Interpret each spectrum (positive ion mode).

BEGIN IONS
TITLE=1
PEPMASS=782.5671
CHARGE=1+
184.073 100 C5H15NO4P+
86.097 33 C5H12N+
57.071 28 C4H9+
67.055 27 C5H7+
641.548 26
91.055 23 C7H7+
81.070 22 C6H9+
125.000 21 C2H6O4P+
95.086 21 C7H11+
71.086 20 C5H11+
355.320 14
79.055 13 C6H7+
93.070 13 C7H9+
55.055 12 C4H7+
85.102 12 C6H13+
69.070 11 C5H9+
105.070 11 C8H9+
642.553 11
119.086 10 C9H11+
83.086 9 C6H11+
109.101 8 C8H13+
389.304 8
57.034 7 C3H5O+
107.086 6 C8H11+
640.575 6
60.081 6 C3H10N+
97.101 5 C7H13+
133.101 5 C10H13+
END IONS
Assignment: Tentative composition C44H81NO8P+. Confidence 0.89. Observed at 258 s.

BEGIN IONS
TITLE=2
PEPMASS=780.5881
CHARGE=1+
389.304 100
67.055 88 C5H7+
81.070 72 C6H9+
184.073 71 C5H15NO4P+
91.055 56 C7H7+
57.071 54 C4H9+
79.055 54 C6H7+
95.086 52 C7H11+
93.070 51 C7H9+
71.086 38 C5H11+
69.070 38 C5H9+
55.055 37 C4H7+
392.291 31
387.288 30
105.070 28 C8H9+
641.548 27
86.097 25 C5H12N+
119.086 22 C9H11+
109.101 22 C8H13+
639.571 21 C43H75O3+
83.086 21 C6H11+
57.034 20 C3H5O+
107.086 20 C8H11+
85.102 19 C6H13+
390.309 18
388.292 18
121.101 18 C9H13+
125.000 16 C2H6O4P+
END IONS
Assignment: The ion is C45H83NO7P+. Confidence 0.96. Observed at 269 s.

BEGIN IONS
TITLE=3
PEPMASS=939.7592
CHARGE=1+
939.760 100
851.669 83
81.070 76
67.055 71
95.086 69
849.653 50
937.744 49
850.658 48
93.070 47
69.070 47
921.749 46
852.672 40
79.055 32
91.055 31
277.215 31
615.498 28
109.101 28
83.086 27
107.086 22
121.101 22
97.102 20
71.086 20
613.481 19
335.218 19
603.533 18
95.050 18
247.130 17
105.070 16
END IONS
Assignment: Fragments with one fitting formula: 121.101 C9H13+, 109.101 C8H13+, 107.086 C8H11+, 105.070 C8H9+, 97.102 C7H13+, 95.086 C7H11+, 95.050 C6H7O+, 93.070 C7H9+, 91.055 C7H7+, 83.086 C6H11+, 81.070 C6H9+, 79.055 C6H7+, 71.086 C5H11+, 69.070 C5H9+, 67.055 C5H7+. Often a marker: 91.055 (benzyl or tropylium); isomers are possible. No formula scored well. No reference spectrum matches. Observed at 271 s.

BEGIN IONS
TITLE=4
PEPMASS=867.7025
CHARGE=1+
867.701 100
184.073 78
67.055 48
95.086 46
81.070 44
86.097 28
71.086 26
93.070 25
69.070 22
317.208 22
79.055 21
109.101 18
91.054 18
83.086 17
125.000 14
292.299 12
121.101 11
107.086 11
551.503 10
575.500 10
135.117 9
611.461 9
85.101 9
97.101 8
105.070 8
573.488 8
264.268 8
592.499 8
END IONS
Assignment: Fragments with one fitting formula: 135.117 C10H15+, 121.101 C9H13+, 109.101 C8H13+, 107.086 C8H11+, 105.070 C8H9+, 97.101 C7H13+, 95.086 C7H11+, 93.070 C7H9+, 91.054 C7H7+, 86.097 C5H12N+, 85.101 C6H13+, 83.086 C6H11+, 81.070 C6H9+, 79.055 C6H7+, 71.086 C5H11+, 69.070 C5H9+, 67.055 C5H7+. Often a marker: 91.054 (benzyl or tropylium); isomers are possible. No formula scored well. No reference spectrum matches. Observed at 300 s.

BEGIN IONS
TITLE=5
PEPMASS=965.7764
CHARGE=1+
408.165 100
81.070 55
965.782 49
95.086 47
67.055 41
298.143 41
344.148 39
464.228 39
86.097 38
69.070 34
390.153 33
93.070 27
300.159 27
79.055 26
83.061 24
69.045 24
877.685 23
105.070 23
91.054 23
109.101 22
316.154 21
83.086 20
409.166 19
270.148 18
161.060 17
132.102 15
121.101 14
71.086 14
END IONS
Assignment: Fragments with one fitting formula: 132.102 C6H14NO2+, 121.101 C9H13+, 109.101 C8H13+, 105.070 C8H9+, 95.086 C7H11+, 93.070 C7H9+, 91.054 C7H7+, 86.097 C5H12N+, 83.086 C6H11+, 83.061 C4H7N2+, 81.070 C6H9+, 79.055 C6H7+, 71.086 C5H11+, 69.070 C5H9+, 69.045 C3H5N2+, 67.055 C5H7+. Often a marker: 91.054 (benzyl or tropylium); isomers are possible. No formula scored well. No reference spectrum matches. Observed at 301 s.

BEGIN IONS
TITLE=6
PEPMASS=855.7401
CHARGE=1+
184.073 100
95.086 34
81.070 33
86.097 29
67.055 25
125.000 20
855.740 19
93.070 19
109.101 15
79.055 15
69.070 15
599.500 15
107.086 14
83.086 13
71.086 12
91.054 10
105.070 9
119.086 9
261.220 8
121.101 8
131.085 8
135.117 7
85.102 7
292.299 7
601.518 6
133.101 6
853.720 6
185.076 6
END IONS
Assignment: Fragments with one fitting formula: 135.117 C10H15+, 133.101 C10H13+, 131.085 C10H11+, 121.101 C9H13+, 119.086 C9H11+, 109.101 C8H13+, 107.086 C8H11+, 105.070 C8H9+, 95.086 C7H11+, 93.070 C7H9+, 91.054 C7H7+, 86.097 C5H12N+, 85.102 C6H13+, 83.086 C6H11+, 81.070 C6H9+, 79.055 C6H7+, 71.086 C5H11+, 69.070 C5H9+, 67.055 C5H7+. No formula scored well. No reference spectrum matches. Observed at 302 s.

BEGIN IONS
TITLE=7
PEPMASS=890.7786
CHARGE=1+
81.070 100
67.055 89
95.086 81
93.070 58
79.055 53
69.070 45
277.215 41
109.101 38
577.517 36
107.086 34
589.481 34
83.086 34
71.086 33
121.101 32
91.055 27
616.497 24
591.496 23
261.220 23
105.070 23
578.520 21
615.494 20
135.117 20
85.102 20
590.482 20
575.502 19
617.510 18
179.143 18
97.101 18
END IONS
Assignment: Fragments with one fitting formula: 135.117 C10H15+, 121.101 C9H13+, 109.101 C8H13+, 107.086 C8H11+, 105.070 C8H9+, 97.101 C7H13+, 95.086 C7H11+, 93.070 C7H9+, 91.055 C7H7+, 85.102 C6H13+, 83.086 C6H11+, 81.070 C6H9+, 79.055 C6H7+, 71.086 C5H11+, 69.070 C5H9+, 67.055 C5H7+. Often a marker: 91.055 (benzyl or tropylium); isomers are possible. No formula scored well. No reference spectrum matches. Observed at 306 s.

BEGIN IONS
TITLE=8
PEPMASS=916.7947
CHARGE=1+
81.070 100 C6H9+
67.055 89 C5H7+
95.086 80 C7H11+
615.497 59
93.070 55 C7H9+
277.215 46
79.055 46 C6H7+
69.070 44 C5H9+
616.501 40
617.509 37
107.086 34 C8H11+
109.101 33 C8H13+
121.101 32 C9H13+
601.519 32 C39H69O4+
83.086 29 C6H11+
105.070 27 C8H9+
91.055 26 C7H7+
603.534 23
71.086 23 C5H11+
135.117 22 C10H15+
589.482 20 C37H65O5+
72.081 20
618.517 20
577.517 20
261.221 19 C18H29O+
599.505 19 C39H67O4+
179.142 18
602.526 17
END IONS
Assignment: Tentative composition C57H106NO7+. Confidence 0.53. Observed at 308 s.

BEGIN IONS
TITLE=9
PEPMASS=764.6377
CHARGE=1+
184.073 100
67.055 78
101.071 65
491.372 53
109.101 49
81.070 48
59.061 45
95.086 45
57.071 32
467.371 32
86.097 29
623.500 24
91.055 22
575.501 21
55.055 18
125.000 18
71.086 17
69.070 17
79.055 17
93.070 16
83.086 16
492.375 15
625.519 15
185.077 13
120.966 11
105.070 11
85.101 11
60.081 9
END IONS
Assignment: Fragments with one fitting formula: 109.101 C8H13+, 105.070 C8H9+, 101.071 C4H9N2O+, 95.086 C7H11+, 93.070 C7H9+, 91.055 C7H7+, 86.097 C5H12N+, 85.101 C6H13+, 83.086 C6H11+, 81.070 C6H9+, 79.055 C6H7+, 71.086 C5H11+, 69.070 C5H9+, 67.055 C5H7+, 60.081 C3H10N+, 59.061 C2H7N2+. Often a marker: 91.055 (benzyl or tropylium); isomers are possible. No formula scored well. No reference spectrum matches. Observed at 310 s.

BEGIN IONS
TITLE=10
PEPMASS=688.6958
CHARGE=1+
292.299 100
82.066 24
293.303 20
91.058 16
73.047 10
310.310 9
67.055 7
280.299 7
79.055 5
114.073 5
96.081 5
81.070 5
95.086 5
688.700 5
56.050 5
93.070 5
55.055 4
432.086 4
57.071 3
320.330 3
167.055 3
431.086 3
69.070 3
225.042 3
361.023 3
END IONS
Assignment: Tentative composition C46H90NO2+. Observed at 319 s.

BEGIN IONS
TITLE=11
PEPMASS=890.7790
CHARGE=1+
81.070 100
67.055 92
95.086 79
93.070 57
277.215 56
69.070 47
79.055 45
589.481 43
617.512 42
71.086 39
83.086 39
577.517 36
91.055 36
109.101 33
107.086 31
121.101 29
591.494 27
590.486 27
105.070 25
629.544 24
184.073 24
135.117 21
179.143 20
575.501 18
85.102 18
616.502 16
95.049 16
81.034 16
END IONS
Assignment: Fragments with one fitting formula: 135.117 C10H15+, 121.101 C9H13+, 109.101 C8H13+, 107.086 C8H11+, 105.070 C8H9+, 95.086 C7H11+, 95.049 C6H7O+, 93.070 C7H9+, 91.055 C7H7+, 85.102 C6H13+, 83.086 C6H11+, 81.070 C6H9+, 81.034 C5H5O+, 79.055 C6H7+, 71.086 C5H11+, 69.070 C5H9+, 67.055 C5H7+. Often a marker: 91.055 (benzyl or tropylium); isomers are possible. No formula scored well. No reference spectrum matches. Observed at 328 s.

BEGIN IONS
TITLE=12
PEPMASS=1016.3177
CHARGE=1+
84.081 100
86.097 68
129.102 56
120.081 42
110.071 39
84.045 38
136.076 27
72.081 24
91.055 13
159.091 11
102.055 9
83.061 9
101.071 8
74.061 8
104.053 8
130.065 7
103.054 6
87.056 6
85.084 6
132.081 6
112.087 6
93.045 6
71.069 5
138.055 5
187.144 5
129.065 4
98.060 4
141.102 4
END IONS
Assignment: Fragments with one fitting formula: 159.091 C10H11N2+, 136.076 C8H10NO+, 132.081 C9H10N+, 129.102 C6H13N2O+, 120.081 C8H10N+, 112.087 C5H10N3+, 110.071 C5H8N3+, 103.054 C8H7+, 102.055 C4H8NO2+, 101.071 C4H9N2O+, 93.045 C5H5N2+, 91.055 C7H7+, 87.056 C3H7N2O+, 86.097 C5H12N+, 84.081 C5H10N+, 84.045 C4H6NO+, 83.061 C4H7N2+, 74.061 C3H8NO+, 72.081 C4H10N+. Often a marker: 136.076 (tyrosine immonium), 120.081 (phenylalanine immonium), 110.071 (histidine immonium); isomers are possible. No formula scored well. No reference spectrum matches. Observed at 350 s.

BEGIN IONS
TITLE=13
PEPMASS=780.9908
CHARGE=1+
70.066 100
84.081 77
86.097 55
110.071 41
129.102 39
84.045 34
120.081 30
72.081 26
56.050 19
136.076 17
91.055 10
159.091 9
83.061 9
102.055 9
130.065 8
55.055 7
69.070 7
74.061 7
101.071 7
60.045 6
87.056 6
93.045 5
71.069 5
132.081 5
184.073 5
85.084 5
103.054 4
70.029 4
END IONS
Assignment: Fragments with one fitting formula: 136.076 C8H10NO+, 132.081 C9H10N+, 130.065 C9H8N+, 129.102 C6H13N2O+, 120.081 C8H10N+, 110.071 C5H8N3+, 102.055 C4H8NO2+, 101.071 C4H9N2O+, 93.045 C5H5N2+, 91.055 C7H7+, 87.056 C3H7N2O+, 86.097 C5H12N+, 84.081 C5H10N+, 84.045 C4H6NO+, 83.061 C4H7N2+, 74.061 C3H8NO+, 72.081 C4H10N+, 70.066 C4H8N+, 69.070 C5H9+, 60.045 C2H6NO+. Often a marker: 136.076 (tyrosine immonium), 120.081 (phenylalanine immonium), 110.071 (histidine immonium); isomers are possible. No formula scored well. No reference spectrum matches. Observed at 351 s.

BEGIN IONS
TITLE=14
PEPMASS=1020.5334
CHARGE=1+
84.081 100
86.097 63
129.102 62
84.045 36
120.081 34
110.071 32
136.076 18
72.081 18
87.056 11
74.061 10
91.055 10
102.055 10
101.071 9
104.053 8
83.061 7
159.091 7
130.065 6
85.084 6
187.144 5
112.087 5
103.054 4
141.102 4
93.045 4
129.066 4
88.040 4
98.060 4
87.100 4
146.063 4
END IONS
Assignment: Fragments with one fitting formula: 136.076 C8H10NO+, 130.065 C9H8N+, 129.102 C6H13N2O+, 120.081 C8H10N+, 110.071 C5H8N3+, 102.055 C4H8NO2+, 101.071 C4H9N2O+, 91.055 C7H7+, 87.056 C3H7N2O+, 86.097 C5H12N+, 84.081 C5H10N+, 84.045 C4H6NO+, 83.061 C4H7N2+, 74.061 C3H8NO+, 72.081 C4H10N+. Often a marker: 136.076 (tyrosine immonium), 120.081 (phenylalanine immonium), 110.071 (histidine immonium); isomers are possible. No formula scored well. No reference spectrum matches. Observed at 352 s.

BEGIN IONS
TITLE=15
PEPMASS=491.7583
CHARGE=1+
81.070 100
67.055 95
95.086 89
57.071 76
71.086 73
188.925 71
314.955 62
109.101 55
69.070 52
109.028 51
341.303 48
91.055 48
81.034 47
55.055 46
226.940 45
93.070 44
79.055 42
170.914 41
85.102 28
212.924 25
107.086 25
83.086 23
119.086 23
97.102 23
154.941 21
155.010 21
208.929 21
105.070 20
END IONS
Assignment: Fragments with one fitting formula: 119.086 C9H11+, 109.101 C8H13+, 109.028 C6H5O2+, 107.086 C8H11+, 105.070 C8H9+, 97.102 C7H13+, 95.086 C7H11+, 93.070 C7H9+, 91.055 C7H7+, 85.102 C6H13+, 83.086 C6H11+, 81.070 C6H9+, 81.034 C5H5O+, 79.055 C6H7+, 69.070 C5H9+, 67.055 C5H7+. Often a marker: 91.055 (benzyl or tropylium); isomers are possible. No formula scored well. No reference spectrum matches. Observed at 353 s.

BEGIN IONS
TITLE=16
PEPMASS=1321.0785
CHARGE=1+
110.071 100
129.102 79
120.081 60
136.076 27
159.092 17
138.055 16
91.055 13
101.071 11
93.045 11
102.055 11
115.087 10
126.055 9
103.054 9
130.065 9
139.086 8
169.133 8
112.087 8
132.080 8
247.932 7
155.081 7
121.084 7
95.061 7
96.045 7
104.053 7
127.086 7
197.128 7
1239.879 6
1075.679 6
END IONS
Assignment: Fragments with one fitting formula: 159.092 C10H11N2+, 138.055 C7H8NO2+, 136.076 C8H10NO+, 132.080 C9H10N+, 130.065 C9H8N+, 129.102 C6H13N2O+, 127.086 C6H11N2O+, 126.055 C6H8NO2+, 120.081 C8H10N+, 115.087 C5H11N2O+, 112.087 C5H10N3+, 110.071 C5H8N3+, 103.054 C8H7+, 102.055 C4H8NO2+, 101.071 C4H9N2O+, 96.045 C5H6NO+, 95.061 C5H7N2+, 93.045 C5H5N2+, 91.055 C7H7+. Often a marker: 159.092 (tryptophan immonium), 136.076 (tyrosine immonium), 120.081 (phenylalanine immonium); isomers are possible. No formula scored well. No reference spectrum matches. Observed at 354 s.

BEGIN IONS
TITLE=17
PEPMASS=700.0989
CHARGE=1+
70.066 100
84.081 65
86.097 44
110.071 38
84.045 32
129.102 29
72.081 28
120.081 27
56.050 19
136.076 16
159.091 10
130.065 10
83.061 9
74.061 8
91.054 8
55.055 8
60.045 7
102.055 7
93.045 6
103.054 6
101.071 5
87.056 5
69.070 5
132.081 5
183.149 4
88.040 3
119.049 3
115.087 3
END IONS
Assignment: Fragments with one fitting formula: 136.076 C8H10NO+, 130.065 C9H8N+, 129.102 C6H13N2O+, 120.081 C8H10N+, 110.071 C5H8N3+, 103.054 C8H7+, 102.055 C4H8NO2+, 101.071 C4H9N2O+, 93.045 C5H5N2+, 91.054 C7H7+, 87.056 C3H7N2O+, 86.097 C5H12N+, 84.081 C5H10N+, 84.045 C4H6NO+, 83.061 C4H7N2+, 74.061 C3H8NO+, 72.081 C4H10N+, 70.066 C4H8N+, 69.070 C5H9+, 60.045 C2H6NO+. Often a marker: 136.076 (tyrosine immonium), 120.081 (phenylalanine immonium), 110.071 (histidine immonium); isomers are possible. No formula scored well. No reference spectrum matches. Observed at 355 s.

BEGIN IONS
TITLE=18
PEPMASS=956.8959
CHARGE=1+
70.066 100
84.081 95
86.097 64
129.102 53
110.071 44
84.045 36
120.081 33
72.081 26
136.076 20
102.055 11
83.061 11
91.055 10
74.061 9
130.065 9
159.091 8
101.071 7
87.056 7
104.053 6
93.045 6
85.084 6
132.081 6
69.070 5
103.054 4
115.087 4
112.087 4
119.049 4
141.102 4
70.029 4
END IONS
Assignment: Fragments with one fitting formula: 159.091 C10H11N2+, 136.076 C8H10NO+, 132.081 C9H10N+, 130.065 C9H8N+, 129.102 C6H13N2O+, 120.081 C8H10N+, 110.071 C5H8N3+, 102.055 C4H8NO2+, 101.071 C4H9N2O+, 93.045 C5H5N2+, 91.055 C7H7+, 87.056 C3H7N2O+, 86.097 C5H12N+, 84.081 C5H10N+, 84.045 C4H6NO+, 83.061 C4H7N2+, 74.061 C3H8NO+, 72.081 C4H10N+, 70.066 C4H8N+, 69.070 C5H9+. Often a marker: 136.076 (tyrosine immonium), 120.081 (phenylalanine immonium), 110.071 (histidine immonium); isomers are possible. No formula scored well. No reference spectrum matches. Observed at 355 s.

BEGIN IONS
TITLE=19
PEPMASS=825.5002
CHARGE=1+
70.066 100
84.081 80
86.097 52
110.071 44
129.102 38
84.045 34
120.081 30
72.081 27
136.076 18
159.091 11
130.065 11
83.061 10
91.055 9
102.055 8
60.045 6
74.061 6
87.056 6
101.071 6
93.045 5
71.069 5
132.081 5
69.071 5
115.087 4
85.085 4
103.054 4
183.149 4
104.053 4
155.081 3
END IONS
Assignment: Fragments with one fitting formula: 136.076 C8H10NO+, 132.081 C9H10N+, 130.065 C9H8N+, 129.102 C6H13N2O+, 120.081 C8H10N+, 110.071 C5H8N3+, 102.055 C4H8NO2+, 101.071 C4H9N2O+, 93.045 C5H5N2+, 91.055 C7H7+, 87.056 C3H7N2O+, 86.097 C5H12N+, 84.081 C5H10N+, 84.045 C4H6NO+, 83.061 C4H7N2+, 74.061 C3H8NO+, 72.081 C4H10N+, 70.066 C4H8N+. Often a marker: 136.076 (tyrosine immonium), 120.081 (phenylalanine immonium), 110.071 (histidine immonium); isomers are possible. No formula scored well. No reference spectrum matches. Observed at 356 s.

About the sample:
Acquired on: Q Exactive Plus
Study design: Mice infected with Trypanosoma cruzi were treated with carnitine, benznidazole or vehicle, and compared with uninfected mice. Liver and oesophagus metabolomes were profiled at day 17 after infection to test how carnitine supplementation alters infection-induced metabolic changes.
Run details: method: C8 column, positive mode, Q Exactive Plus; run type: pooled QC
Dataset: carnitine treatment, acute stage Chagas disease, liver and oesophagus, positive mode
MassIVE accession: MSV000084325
